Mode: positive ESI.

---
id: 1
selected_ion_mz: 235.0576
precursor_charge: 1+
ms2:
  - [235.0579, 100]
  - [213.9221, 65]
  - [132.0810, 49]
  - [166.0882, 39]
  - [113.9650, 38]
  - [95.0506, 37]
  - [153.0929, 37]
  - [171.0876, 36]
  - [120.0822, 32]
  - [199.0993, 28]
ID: Low-mass fragments fit 171.0876 C6H11N4O2+. Observed at 1.0 min.

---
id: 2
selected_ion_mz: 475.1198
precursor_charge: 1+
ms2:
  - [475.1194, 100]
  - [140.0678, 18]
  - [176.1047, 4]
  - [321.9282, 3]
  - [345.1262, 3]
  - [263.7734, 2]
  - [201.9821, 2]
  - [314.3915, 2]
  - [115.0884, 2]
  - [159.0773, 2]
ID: Ion formula C21H24NaO11+; adduct and structure open. Another ion of the same compound would help confirm this. Observed at 1.0 min.

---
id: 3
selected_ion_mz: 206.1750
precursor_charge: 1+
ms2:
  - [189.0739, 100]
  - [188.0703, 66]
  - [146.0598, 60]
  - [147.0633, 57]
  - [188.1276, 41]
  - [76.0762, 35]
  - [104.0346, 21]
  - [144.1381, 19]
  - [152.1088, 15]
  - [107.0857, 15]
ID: Best ion formula, uncertain: C10H24NO3+. Much of the strong signal is not assigned to this ion. Observed at 1.0 min.

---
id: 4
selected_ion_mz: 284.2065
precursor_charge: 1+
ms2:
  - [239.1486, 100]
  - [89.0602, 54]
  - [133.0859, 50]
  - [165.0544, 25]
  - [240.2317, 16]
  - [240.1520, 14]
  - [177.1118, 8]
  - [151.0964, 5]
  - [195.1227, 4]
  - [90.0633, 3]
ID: Tentatively 3,6,9,12,15-Pentaoxaheptadecan-1-ol, CCOCCOCCOCCOCCOCCO (C12H26O6, [M+NH4]+). Class: Organooxygen compounds. Confidence 0.53. Observed at 1.0 min.
Structure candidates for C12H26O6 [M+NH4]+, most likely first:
  3,6,9,12,15-Pentaoxaheptadecan-1-ol, CCOCCOCCOCCOCCOCCO 0.53
  something else 0.47
Assigned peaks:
  89.0602 C4H9O2+
  133.0859 C6H13O3+
  151.0964 C6H15O4+
  239.1486 C10H23O6+

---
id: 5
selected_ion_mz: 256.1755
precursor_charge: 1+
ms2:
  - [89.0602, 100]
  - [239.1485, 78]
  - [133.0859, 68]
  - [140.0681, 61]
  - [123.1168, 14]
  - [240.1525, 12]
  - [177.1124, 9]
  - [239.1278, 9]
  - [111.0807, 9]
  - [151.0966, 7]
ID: Likely pentaethylene glycol, OCCOCCOCCOCCOCCO (C10H22O6, [M+NH4]+). Class: Organooxygen compounds. Confidence 0.81. Observed at 1.0 min.
Structure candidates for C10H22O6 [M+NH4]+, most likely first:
  pentaethylene glycol, OCCOCCOCCOCCOCCO 0.81
  something else 0.19
Assigned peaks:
  89.0602 C4H9O2+
  111.0807 C7H11O+
  123.1168 C9H15+
  133.0859 C6H13O3+
  151.0966 C6H15O4+
  177.1124 C8H17O4+
  239.1485 C10H23O6+

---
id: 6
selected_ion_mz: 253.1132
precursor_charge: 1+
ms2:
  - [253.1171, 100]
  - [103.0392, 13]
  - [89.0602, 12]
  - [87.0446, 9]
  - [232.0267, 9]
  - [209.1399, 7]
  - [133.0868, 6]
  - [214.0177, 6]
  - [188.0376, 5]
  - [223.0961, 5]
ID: No confident match or formula. Observed at 1.0 min.

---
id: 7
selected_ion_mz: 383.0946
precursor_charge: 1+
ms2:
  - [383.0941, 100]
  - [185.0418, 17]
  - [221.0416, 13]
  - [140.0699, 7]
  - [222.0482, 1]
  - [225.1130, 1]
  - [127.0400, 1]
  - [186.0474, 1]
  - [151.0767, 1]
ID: [M+Na]+ of C15H20O10; probably COc1cc(C(=O)OC2OC(CO)C(O)C(O)C2O)cc(O)c1OC or a near isomer. Confidence 0.84. Observed at 1.0 min.
Structure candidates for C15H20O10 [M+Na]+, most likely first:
  Benzoic acid + 1O, 2MeO, O-Hex, COc1cc(C(=O)OC2OC(CO)C(O)C(O)C2O)cc(OC)c1O 0.11
  Glucosyringic acid, COc1cc(C(=O)O)cc(OC)c1OC1OC(CO)C(O)C(O)C1O 0.10
  COc1cc(C(=O)OC2OC(CO)C(O)C(O)C2O)cc(O)c1OC 0.06
  something else 0.73
Assigned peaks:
  127.0400 C6H7O3+
  185.0418 C6H10NaO5+
  221.0416 C9H10NaO5+
  225.1130 C12H17O4+
  383.0941 C15H20NaO10+ precursor

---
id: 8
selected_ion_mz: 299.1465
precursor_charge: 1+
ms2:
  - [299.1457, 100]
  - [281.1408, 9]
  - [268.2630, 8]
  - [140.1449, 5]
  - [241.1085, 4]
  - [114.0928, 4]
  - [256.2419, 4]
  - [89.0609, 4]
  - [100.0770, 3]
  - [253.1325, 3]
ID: No confident match or formula. Observed at 1.1 min.

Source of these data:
Listed for the study as a whole: Homo sapiens, environmental samples
Mass spectrometer: Orbitrap (Q-Exactive)
Preparation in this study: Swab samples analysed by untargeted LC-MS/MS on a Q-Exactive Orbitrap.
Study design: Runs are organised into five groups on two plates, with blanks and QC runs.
Sample metadata: material: swab
